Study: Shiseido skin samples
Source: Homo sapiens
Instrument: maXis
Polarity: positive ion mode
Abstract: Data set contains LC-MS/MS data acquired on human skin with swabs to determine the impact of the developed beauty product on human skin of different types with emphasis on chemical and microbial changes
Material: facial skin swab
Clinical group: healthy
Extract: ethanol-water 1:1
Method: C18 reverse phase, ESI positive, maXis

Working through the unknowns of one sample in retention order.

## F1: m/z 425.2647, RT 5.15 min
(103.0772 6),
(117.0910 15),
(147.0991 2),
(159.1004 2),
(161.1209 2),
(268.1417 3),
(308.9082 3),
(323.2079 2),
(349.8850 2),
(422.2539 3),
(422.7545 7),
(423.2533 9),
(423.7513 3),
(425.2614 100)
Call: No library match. No formula scored well. By mass alone: 103.0772 C5H11O2+.

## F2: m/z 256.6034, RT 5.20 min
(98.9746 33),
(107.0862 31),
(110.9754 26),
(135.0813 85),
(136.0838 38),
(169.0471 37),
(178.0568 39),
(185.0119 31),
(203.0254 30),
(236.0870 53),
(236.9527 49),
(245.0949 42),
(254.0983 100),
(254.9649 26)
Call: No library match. No formula scored well.

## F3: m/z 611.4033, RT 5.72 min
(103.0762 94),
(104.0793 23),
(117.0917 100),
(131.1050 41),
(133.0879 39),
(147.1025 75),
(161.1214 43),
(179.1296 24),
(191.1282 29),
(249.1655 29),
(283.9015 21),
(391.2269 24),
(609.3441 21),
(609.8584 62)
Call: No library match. No formula scored well.
